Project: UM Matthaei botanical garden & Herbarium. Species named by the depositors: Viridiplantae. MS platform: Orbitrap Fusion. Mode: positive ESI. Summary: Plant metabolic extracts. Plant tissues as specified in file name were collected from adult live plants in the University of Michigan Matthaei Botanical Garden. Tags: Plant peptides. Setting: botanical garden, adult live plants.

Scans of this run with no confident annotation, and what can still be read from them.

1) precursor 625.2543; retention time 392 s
121.065:13[C8H9O+] 138.091:5[C8H12NO+] 149.060:3 164.071:4 175.039:3 201.055:7[C12H9O3+] 265.086:5[C17H13O3+] 293.081:13[C18H13O4+] 297.112:3 307.097:27[C19H15O4+] 308.068:5 323.092:2 325.107:100[C19H17O5+] 351.086:70[C20H15O6+] 462.191:22[C27H28NO6+] 488.170:7[C28H26NO7+] 625.254:3[C36H37N2O8+ precursor]
What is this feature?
[M+H]+ of C36H36N2O8; probably Grossamide or its isomer, COc1cc(C2Oc3c(OC)cc(C=CC(=O)NCCc4ccc(O)cc4)cc3C2C(=O)NCCc2ccc(O)cc2)ccc1O or a near isomer. Estimated probability 0.86.
Chance of each structure for C36H36N2O8 [M+H]+: Grossamide or its isomer, COc1cc(C2Oc3c(OC)cc(C=CC(=O)NCCc4ccc(O)cc4)cc3C2C(=O)NCCc2ccc(O)cc2)ccc1O, p=0.37; COc1cc(C=C(C(=O)NCCc2ccc(O)cc2)C(=Cc2ccc(O)c(OC)c2)C(=O)NCCc2ccc(O)cc2)ccc1O, p=0.05; COc1cc(O)cc(C2Oc3c(OC)cc(C=CC(=O)NCCc4ccc(O)cc4)cc3C2C(=O)NCCc2ccc(O)cc2)c1, p=0.03; none of these, p=0.55

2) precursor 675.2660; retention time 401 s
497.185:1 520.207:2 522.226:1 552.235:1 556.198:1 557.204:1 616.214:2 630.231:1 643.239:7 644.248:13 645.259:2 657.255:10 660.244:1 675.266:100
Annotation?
Candidate ion formulas, none certain: C35H39N4O10+, score 0.32. Neutral losses: H2O to 657.255.

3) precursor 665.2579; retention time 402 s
309.121:21 335.101:19[C17H16N2NaO4+] 341.305:2 347.100:9 365.112:2 379.127:16[C19H20N2NaO5+] 464.154:2 480.153:9[C26H23N3NaO5+] 550.659:3 589.243:8[C33H34N4NaO5+ (C2H4O3 lost)] 605.237:7[C33H34N4NaO6+ (C2H4O2 lost)] 615.216:3 633.232:100[C34H34N4NaO7+ (CH4O lost)] 665.256:12[C35H38N4NaO8+ precursor]
Best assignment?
[M+Na]+ of C35H38N4O8; best candidate, uncertain: Ep-PxB-6, C=CC1=C(C)C(=Cc2[nH]c(C3c4[nH]c(Cc5[nH]c(C=O)c(C)c5CCO)c(C)c4C(=O)C3C(=O)OC)c(CCC(=O)O)c2C)NC1=O. Estimated probability 0.61.
Chance of each structure for C35H38N4O8 [M+Na]+: Ep-PxB-6, C=CC1=C(C)C(=Cc2[nH]c(C3c4[nH]c(Cc5[nH]c(C=O)c(C)c5CCO)c(C)c4C(=O)C3C(=O)OC)c(CCC(=O)O)c2C)NC1=O, p=0.61; none of these, p=0.39

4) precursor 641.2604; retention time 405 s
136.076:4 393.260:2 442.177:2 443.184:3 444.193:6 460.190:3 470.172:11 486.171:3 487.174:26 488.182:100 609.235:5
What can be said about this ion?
Candidate ion formulas, none certain: C35H37N4O8+, score 0.12.

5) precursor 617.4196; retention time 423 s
55.055:9[C4H7+] 83.086:31[C6H11+] 107.086:11[C8H11+] 119.086:9[C9H11+] 121.102:10[C9H13+] 125.097:10[C8H13O+] 133.101:9[C10H13+] 145.101:10[C11H13+] 151.075:10[C9H11O2+] 165.091:18[C10H13O2+] 171.117:10[C13H15+] 181.123:23[C11H17O2+] 197.133:9[C15H17+] 203.144:9[C14H19O+] 209.133:9[C16H17+] 221.153:59[C14H21O2+] 223.149:9[C17H19+] 233.154:9[C15H21O2+] 287.201:9[C19H27O2+] 299.203:9 525.357:100[C33H49O5+ (C7H8 lost)] 617.421:89[C40H57O5+ precursor]
What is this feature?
Ion C40H57O5+, likely [M+H]+ of C40H56O5; structure open. Estimated probability 0.81.

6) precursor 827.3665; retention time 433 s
83.010:1[C2H4NaO2+] 95.048:1[C4H8NaO+] 109.029:3[C6H5O2+] 109.102:3[C8H13+] 169.050:3[C8H9O4+] 191.031:16[C8H8NaO4+] 209.114:1[C10H18NaO3+] 251.053:8[C10H12NaO6+] 278.732:1 293.062:2 336.654:2 377.160:2[C20H25O7+] 395.166:4 413.177:7 437.179:11[C20H30NaO9+] 455.189:16[C20H32NaO10+] 499.059:1[C16H19O18+] 552.056:1 683.256:2 746.014:2 767.339:1 827.367:100[C38H60NaO18+ precursor]
Annotation?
Ion C38H60NaO18+, likely [M+Na]+ of C38H60O18; structure open. Estimated probability 0.86.

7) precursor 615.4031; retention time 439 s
55.055:14[C4H7+] 83.086:58[C6H11+] 107.086:26[C8H11+] 119.086:17[C9H11+] 121.101:17[C9H13+] 125.096:16[C8H13O+] 133.101:13[C10H13+] 145.101:20[C11H13+] 151.075:17[C9H11O2+] 157.102:17[C12H13+] 163.112:12[C11H15O+] 165.091:33[C10H13O2+] 171.117:17[C13H15+] 181.122:20[C11H17O2+] 195.117:12[C15H15+] 203.144:16[C14H19O+] 207.137:13 221.132:13[C17H17+] 221.153:69[C14H21O2+] 523.342:70[C33H47O5+ (C7H8 lost)] 597.394:13[C40H53O4+ (H2O lost)] 615.404:100[C40H55O5+ precursor]
Identity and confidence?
Ion formula probably C40H55O5+. Estimated probability 0.67.

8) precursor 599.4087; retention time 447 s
81.070:7[C6H9+] 95.086:11[C7H11+] 109.102:9[C8H13+] 119.086:7[C9H11+] 121.101:10[C9H13+] 133.101:6[C10H13+] 145.101:6[C11H13+] 163.112:6[C11H15O+] 165.091:36[C10H13O2+] 181.122:9[C11H17O2+] 183.117:7[C14H15+] 203.143:19[C14H19O+] 219.174:7[C15H23O+] 221.154:100[C14H21O2+] 247.169:20[C16H23O2+] 287.201:11[C19H27O2+] 299.200:6[C20H27O2+] 307.228:11[C19H31O3+] 391.263:7[C27H35O2+] 427.284:6[C27H39O4+] 507.347:9[C33H47O4+ (C7H8 lost)] 599.410:37[C40H55O4+ precursor]
What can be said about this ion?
Ion formula probably C40H55O4+. Estimated probability 0.81.

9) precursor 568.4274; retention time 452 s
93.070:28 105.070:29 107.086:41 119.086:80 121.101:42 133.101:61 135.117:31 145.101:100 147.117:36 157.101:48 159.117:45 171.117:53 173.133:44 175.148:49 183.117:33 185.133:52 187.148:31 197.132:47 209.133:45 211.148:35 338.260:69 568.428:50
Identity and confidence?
Candidate ion formulas, none certain: C36H59NO2P+, score 0.14. Small ions: 173.133 C13H17+, 171.117 C13H15+, 159.117 C12H15+, 157.101 C12H13+, 147.117 C11H15+, 145.101 C11H13+, 135.117 C10H15+, 133.101 C10H13+, 121.101 C9H13+, 119.086 C9H11+, 107.086 C8H11+, 105.070 C8H9+, 93.070 C7H9+.

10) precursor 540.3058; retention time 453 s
67.055:2 81.071:3 86.097:24[C5H12N+] 95.086:3 109.102:2 146.982:100[C2H5NaO4P+] 335.258:35[C21H35O3+] 357.240:10 481.233:62[C23H39NaO7P+ (C3H9N lost)] 540.306:25[C26H48NNaO7P+ precursor]
What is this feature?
Tentatively the lipid LPC 18:3 (C26H48NO7P, [M+Na]+). Estimated probability 0.64.

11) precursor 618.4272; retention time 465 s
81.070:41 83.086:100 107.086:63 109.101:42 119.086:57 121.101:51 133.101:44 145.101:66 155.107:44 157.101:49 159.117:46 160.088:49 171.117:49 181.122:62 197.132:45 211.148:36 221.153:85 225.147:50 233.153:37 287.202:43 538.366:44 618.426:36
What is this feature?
Candidate ion formulas, none certain: C38H56N3O4+, score 0.15. Small ions: 171.117 C13H15+, 159.117 C12H15+, 157.101 C12H13+, 155.107 C9H15O2+, 145.101 C11H13+, 133.101 C10H13+, 121.101 C9H13+, 119.086 C9H11+, 109.101 C8H13+, 107.086 C8H11+, 83.086 C6H11+, 81.070 C6H9+.

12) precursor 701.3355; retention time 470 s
167.031:2 209.042:3 353.157:16[C16H26NaO7+] 371.168:87[C16H28NaO8+] 701.335:100[C32H54NaO15+ precursor]
What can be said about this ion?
Ion C32H54NaO15+, likely [M+Na]+ of C32H54O15; structure open. A better scan would help confirm this. Estimated probability 0.80.
Chance of each structure for C32H54O15 [M+Na]+: CCC(C)CC(=O)OC1C(CO)OC(OC2(CO)OC(COC(C)=O)C(O)C2O)C(OC(=O)CC(C)CC)C1OC(=O)CC(C)CC, p=0.11; CCCCCC(=O)OC1C(CO)OC(OC2(CO)OC(COC(C)=O)C(O)C2O)C(OC(=O)CCCCC)C1OC(=O)CCCCC (in silico), p=0.03; none of these, p=0.86

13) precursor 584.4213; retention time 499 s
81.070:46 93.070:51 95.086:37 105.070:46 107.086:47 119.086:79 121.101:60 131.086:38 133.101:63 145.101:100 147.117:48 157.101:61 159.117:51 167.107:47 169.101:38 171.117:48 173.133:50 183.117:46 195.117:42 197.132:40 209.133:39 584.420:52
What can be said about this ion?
Candidate ion formulas, none certain: C38H54N3O2+, score 0.40. Small ions: 173.133 C13H17+, 171.117 C13H15+, 169.101 C13H13+, 159.117 C12H15+, 157.101 C12H13+, 147.117 C11H15+, 145.101 C11H13+, 133.101 C10H13+, 131.086 C10H11+, 121.101 C9H13+, 119.086 C9H11+, 107.086 C8H11+, 105.070 C8H9+, 95.086 C7H11+, 93.070 C7H9+, 81.070 C6H9+.

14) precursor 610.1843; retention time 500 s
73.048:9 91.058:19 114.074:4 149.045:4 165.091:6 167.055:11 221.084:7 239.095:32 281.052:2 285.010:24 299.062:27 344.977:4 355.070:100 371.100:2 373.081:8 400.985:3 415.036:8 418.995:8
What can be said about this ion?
Likely siloxane background ion. Estimated probability 0.95.

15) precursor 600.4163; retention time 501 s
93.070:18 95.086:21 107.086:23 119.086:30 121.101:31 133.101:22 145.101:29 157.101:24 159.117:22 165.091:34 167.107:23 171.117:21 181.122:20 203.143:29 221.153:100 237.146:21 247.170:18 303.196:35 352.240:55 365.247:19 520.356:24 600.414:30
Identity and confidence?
Small ions: 171.117 C13H15+, 159.117 C12H15+, 157.101 C12H13+, 145.101 C11H13+, 133.101 C10H13+, 121.101 C9H13+, 119.086 C9H11+, 107.086 C8H11+, 95.086 C7H11+, 93.070 C7H9+.

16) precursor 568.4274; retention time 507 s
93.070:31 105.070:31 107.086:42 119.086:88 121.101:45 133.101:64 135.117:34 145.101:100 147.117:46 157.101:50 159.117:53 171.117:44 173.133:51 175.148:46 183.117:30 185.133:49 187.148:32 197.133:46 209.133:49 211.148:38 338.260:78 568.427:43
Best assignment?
Candidate ion formulas, none certain: C36H59NO2P+, score 0.13. Small ions: 173.133 C13H17+, 171.117 C13H15+, 159.117 C12H15+, 157.101 C12H13+, 147.117 C11H15+, 145.101 C11H13+, 135.117 C10H15+, 133.101 C10H13+, 121.101 C9H13+, 119.086 C9H11+, 107.086 C8H11+, 105.070 C8H9+, 93.070 C7H9+.

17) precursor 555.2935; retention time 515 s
57.071:7[C4H9+] 71.086:6[C5H11+] 81.071:5[C6H9+] 83.086:8[C6H11+] 85.101:7[C6H13+] 95.086:10[C7H11+] 97.102:6[C7H13+] 98.985:11[H4O4P+] 109.029:9[C6H5O2+] 109.101:7[C8H13+] 155.010:100[C3H8O5P+] 202.937:4 212.210:4 239.237:11[C16H31O+] 283.001:5 313.274:79[C19H37O3+] 317.064:7[C9H18O10P+] 336.663:13 401.291:7[C22H41O6+] 502.535:4 511.852:4 537.279:5
Annotation?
Probably LPI 16:0, C25H49O12P, as [M+H-H2O]+. Estimated probability 0.90.

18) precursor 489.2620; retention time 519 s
81.070:13[C6H9+] 93.071:7[C7H9+] 95.086:17[C7H11+] 98.985:8[H4O4P+] 105.070:6[C8H9+] 109.102:9[C8H13+] 119.086:12[C9H11+] 121.101:10[C9H13+] 123.117:8[C9H15+] 135.117:10[C10H15+] 147.117:11[C11H15+] 149.133:13[C11H17+] 155.010:50[C3H8O5P+] 159.117:8[C12H15+] 173.133:9[C13H17+] 215.136:7 229.048:9[C6H14O7P+] 243.211:17[C18H27+] 261.222:41[C18H29O+] 317.248:11[C21H33O2+] 335.258:100[C21H35O3+] 471.250:9[C24H40O7P+ (H2O lost)]
Which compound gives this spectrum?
Ion formula probably C24H42O8P+. Class: Glycerophospholipids. Estimated probability 0.79.
